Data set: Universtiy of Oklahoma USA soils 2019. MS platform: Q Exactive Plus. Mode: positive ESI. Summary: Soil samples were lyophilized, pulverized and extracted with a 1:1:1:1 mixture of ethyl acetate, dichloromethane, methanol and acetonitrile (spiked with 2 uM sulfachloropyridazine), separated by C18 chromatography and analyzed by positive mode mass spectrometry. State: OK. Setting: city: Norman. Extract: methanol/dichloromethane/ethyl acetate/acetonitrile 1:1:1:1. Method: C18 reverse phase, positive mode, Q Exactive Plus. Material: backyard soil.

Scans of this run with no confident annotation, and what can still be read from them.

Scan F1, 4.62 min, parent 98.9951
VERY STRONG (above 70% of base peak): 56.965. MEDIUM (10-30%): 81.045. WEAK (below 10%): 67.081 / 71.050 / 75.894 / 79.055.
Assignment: Reads as inorganic or metal-containing ion. This scan alone may not settle the call.

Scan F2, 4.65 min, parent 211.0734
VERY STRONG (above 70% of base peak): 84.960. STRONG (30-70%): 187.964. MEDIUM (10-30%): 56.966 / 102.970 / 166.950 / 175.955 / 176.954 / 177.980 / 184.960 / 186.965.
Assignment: Reads as inorganic or metal-containing ion.

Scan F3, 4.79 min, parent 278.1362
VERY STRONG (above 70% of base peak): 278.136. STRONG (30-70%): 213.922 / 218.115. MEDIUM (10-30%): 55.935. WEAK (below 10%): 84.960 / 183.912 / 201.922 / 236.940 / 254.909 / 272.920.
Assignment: Reads as inorganic or metal-containing ion.

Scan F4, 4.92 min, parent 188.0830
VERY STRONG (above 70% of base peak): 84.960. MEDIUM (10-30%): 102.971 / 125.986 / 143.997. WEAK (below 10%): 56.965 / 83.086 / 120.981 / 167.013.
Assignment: Likely calcium adduct ion: CaC6H16N2O2+.

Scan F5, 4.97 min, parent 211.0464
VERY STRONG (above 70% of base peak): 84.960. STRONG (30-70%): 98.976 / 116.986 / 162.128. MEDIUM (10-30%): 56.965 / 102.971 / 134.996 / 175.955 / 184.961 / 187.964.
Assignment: Reads as inorganic or metal-containing ion.

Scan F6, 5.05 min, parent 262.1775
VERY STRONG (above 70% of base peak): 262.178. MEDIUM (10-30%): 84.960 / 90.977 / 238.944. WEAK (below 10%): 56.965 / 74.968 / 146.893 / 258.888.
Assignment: Reads as inorganic or metal-containing ion.

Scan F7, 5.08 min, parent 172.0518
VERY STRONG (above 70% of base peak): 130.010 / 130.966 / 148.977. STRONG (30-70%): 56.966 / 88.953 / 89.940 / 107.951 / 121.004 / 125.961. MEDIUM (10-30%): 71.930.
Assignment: Not annotated.

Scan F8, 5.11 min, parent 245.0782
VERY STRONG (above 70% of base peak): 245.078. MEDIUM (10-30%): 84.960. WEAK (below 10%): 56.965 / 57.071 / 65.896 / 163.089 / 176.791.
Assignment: Ion formula C12H14NaO4+; adduct and structure open. Another ion of the same compound would help confirm this.

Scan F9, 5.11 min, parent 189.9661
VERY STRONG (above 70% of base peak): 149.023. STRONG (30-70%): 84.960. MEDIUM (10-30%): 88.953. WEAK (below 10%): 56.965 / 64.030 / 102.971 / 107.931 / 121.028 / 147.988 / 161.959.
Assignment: Reads as inorganic or metal-containing ion. This scan alone may not settle the call.

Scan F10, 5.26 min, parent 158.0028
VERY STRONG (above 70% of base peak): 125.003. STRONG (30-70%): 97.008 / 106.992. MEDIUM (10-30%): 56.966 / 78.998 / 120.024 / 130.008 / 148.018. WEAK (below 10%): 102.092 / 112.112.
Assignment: Mass differences fit CO to 130.008.

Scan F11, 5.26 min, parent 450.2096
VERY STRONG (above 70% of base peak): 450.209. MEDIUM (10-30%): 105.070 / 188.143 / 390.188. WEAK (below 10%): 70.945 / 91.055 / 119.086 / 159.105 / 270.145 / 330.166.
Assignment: Mass differences fit C2H4O2 to 390.188. Ranked ion formulas (unconfirmed): C27H32NO3S+ (91% of fragment height). The first would be C27H31NO3S as [M+H]+. Under C27H32NO3S+: assigned ions: 390.188 C25H28NOS+, 188.143 C13H18N+, 119.086 C9H11+, 105.070 C8H9+, 91.055 C7H7+.

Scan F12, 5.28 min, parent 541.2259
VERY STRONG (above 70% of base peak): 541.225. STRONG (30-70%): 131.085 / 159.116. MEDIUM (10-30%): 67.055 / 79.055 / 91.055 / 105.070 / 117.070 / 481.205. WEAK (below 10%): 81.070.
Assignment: Likely formula C24H38O12 ([M+Na]+, ion C24H38NaO12+).
Chance of each structure for C24H38O12 [M+Na]+: (3,5,7,9,11-pentaacetyloxy-10-methylundecyl) acetate, CC(=O)OCCC(CC(CC(CC(OC(C)=O)C(C)COC(C)=O)OC(C)=O)OC(C)=O)OC(C)=O: 13% | CC(=O)OCCC(CC(CC(CC(CC(C)OC(C)=O)OC(C)=O)OC(C)=O)OC(C)=O)OC(C)=O (in silico): 9% | not listed: 78%
Peaks: 541.225 C24H38NaO12+ precursor | 481.205 C22H34NaO10+ (loss of C2H4O2) | 159.116 C12H15+ | 131.085 C10H11+ | 117.070 C9H9+ | 105.070 C8H9+ | 91.055 C7H7+ | 81.070 C6H9+ | 79.055 C6H7+ | 67.055 C5H7+

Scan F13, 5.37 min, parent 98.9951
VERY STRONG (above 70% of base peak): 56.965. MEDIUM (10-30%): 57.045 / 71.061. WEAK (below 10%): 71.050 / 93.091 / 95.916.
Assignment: Reads as inorganic or metal-containing ion. This scan alone may not settle the call.

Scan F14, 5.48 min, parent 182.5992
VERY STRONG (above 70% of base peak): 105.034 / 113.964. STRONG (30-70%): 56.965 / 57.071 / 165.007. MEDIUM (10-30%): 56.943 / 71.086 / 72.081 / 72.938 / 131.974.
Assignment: Unknown.

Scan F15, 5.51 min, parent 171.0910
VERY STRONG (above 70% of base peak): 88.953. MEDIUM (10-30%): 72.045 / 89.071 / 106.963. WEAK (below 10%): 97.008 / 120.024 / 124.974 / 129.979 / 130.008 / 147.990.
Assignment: Unassigned.

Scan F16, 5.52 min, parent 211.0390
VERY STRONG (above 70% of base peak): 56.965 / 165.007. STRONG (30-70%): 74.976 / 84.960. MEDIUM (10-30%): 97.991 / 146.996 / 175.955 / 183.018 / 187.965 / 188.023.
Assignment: Likely calcium adduct ion: CaC8H10N3Na+.

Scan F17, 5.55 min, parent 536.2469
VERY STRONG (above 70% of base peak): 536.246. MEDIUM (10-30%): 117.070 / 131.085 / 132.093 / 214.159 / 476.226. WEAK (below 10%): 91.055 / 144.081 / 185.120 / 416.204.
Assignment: Mass differences fit C2H4O2 to 476.226. Small ions: 144.081 C10H10N+, 131.085 C10H11+, 117.070 C9H9+, 91.055 C7H7+. Ranked ion formulas (unconfirmed): C25H39NNaO10+ (92% of fragment height).

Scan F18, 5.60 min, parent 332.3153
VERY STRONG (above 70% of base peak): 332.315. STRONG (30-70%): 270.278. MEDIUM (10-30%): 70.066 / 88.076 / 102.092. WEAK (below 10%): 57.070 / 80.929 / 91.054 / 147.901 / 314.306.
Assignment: Likely formula C19H41NO3 ([M+H]+, ion C19H42NO3+).
Chance of each structure for C19H41NO3 [M+H]+: CCCCCCCCCCCCCN(CCO)CCOCCO (in silico): 20% | not listed: 80%
Peaks: 332.315 C19H42NO3+ precursor | 314.306 C19H40NO2+ (loss of H2O) | 102.092 C5H12NO+ | 91.054 C7H7+ | 88.076 C4H10NO+ | 70.066 C4H8N+ | 57.070 C4H9+

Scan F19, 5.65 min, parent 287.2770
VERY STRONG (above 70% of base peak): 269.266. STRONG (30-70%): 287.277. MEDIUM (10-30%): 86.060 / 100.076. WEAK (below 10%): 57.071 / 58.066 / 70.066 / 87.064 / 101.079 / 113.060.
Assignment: Ion formula C17H36NO2+; adduct and structure open. What was isolated is the M+1 isotope of that ion.

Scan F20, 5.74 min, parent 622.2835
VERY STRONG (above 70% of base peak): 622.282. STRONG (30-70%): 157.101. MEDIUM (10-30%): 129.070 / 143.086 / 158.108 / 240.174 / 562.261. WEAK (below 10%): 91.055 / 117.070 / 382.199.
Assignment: Small ions: 157.101 C12H13+, 143.086 C11H11+, 129.070 C10H9+, 117.070 C9H9+, 91.055 C7H7+.

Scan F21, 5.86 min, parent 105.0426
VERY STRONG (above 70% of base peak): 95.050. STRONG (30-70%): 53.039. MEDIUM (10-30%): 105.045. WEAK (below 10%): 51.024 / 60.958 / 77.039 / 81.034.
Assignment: Small ions: 53.039 C4H5+.

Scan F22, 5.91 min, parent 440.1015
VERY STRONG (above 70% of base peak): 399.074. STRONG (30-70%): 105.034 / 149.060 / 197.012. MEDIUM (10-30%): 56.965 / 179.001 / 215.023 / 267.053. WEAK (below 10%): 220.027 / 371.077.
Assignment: Ranked ion formulas (unconfirmed): C14H27NNaO9S2+ (85% of fragment height); C19H22NO9S+ (78% of fragment height).

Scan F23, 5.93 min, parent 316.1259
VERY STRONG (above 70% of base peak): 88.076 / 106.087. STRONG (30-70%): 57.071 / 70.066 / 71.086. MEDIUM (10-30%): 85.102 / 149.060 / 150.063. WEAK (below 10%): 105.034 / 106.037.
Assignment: Small ions: 106.087 C4H12NO2+, 88.076 C4H10NO+, 85.102 C6H13+, 71.086 C5H11+, 70.066 C4H8N+, 57.071 C4H9+.

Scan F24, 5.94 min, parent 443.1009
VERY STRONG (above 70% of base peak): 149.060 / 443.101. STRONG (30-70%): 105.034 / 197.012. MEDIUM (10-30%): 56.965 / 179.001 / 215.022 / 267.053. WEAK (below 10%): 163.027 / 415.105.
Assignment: Mass differences fit CO to 415.105. Ranked ion formulas (unconfirmed): C22H20ClN2O6+ (92% of fragment height).

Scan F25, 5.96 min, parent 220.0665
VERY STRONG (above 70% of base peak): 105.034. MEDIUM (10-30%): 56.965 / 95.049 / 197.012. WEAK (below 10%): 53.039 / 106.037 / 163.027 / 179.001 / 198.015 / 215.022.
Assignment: Small ions: 53.039 C4H5+.

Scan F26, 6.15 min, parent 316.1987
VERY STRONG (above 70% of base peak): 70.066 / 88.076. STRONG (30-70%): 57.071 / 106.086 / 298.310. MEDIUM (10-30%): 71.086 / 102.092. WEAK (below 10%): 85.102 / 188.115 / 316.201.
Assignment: Small ions: 106.086 C4H12NO2+, 102.092 C5H12NO+, 88.076 C4H10NO+, 85.102 C6H13+, 71.086 C5H11+, 70.066 C4H8N+, 57.071 C4H9+.

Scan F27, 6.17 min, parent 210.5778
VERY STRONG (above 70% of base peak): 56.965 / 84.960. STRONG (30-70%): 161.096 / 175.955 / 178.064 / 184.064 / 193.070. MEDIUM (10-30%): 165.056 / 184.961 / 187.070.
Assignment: Not annotated.

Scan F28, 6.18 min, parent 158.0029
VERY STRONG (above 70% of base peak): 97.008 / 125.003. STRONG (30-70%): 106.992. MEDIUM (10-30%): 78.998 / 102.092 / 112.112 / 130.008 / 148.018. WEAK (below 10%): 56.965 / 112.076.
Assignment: Mass differences fit CO to 130.008.

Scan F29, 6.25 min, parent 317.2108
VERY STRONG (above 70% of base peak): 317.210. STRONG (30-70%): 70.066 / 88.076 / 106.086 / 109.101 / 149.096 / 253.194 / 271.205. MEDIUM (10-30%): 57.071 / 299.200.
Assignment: Mass differences fit H2O to 299.200, CH2O2 to 271.205, CH2O2 + H2O to 253.194. Small ions: 109.101 C8H13+, 106.086 C4H12NO2+, 88.076 C4H10NO+, 70.066 C4H8N+, 57.071 C4H9+.

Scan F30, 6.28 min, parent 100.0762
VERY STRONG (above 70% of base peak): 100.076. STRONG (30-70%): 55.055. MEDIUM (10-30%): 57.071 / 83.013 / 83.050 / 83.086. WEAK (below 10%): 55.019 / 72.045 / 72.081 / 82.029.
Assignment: Likely formula C5H9NO ([M+H]+, ion C5H10NO+).
Peaks: 100.076 C5H10NO+ precursor | 83.050 C5H7O+ (loss of NH3) | 72.081 C4H10N+ (loss of CO) | 72.045 C3H6NO+ (loss of C2H4) | 57.071 C4H9+ (loss of HNCO) | 55.055 C4H7+ (loss of CH3NO) | 55.019 C3H3O+ (loss of C2H7N)

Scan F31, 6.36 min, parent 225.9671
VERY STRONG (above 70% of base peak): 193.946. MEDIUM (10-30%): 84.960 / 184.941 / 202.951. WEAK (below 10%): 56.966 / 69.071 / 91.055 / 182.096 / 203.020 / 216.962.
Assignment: Reads as inorganic or metal-containing ion.

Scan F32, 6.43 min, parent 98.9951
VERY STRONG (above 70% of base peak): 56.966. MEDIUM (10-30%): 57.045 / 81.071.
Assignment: Reads as inorganic or metal-containing ion. This scan alone may not settle the call.

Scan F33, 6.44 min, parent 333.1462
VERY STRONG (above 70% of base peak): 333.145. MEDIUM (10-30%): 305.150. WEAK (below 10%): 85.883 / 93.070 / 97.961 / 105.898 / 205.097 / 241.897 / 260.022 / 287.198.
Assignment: Ion formula C20H22NaO3+; adduct and structure open. Another ion of the same compound would help confirm this.

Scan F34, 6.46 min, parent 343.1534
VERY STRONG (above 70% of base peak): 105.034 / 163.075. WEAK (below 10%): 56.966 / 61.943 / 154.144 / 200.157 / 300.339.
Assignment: Tentatively Di(propylene glycol) dibenzoate, CC(COCC(C)OC(=O)c1ccccc1)OC(=O)c1ccccc1 (C20H22O5, [M+H]+).
Chance of each structure for C20H22O5 [M+H]+: Di(propylene glycol) dibenzoate, CC(COCC(C)OC(=O)c1ccccc1)OC(=O)c1ccccc1: 57% | 3-(3-benzoyloxypropoxy)propyl benzoate, O=C(OCCCOCCCOC(=O)c1ccccc1)c1ccccc1: 16% | 2-(2-benzoyloxypropoxy)propyl benzoate, CC(COC(=O)c1ccccc1)OCC(C)OC(=O)c1ccccc1: 11% | 3-(2-benzoyloxypropoxy)propyl benzoate, CC(COCCCOC(=O)c1ccccc1)OC(=O)c1ccccc1: 10% | not listed: 6%
Peaks: 163.075 C10H11O2+ | 105.034 C7H5O+
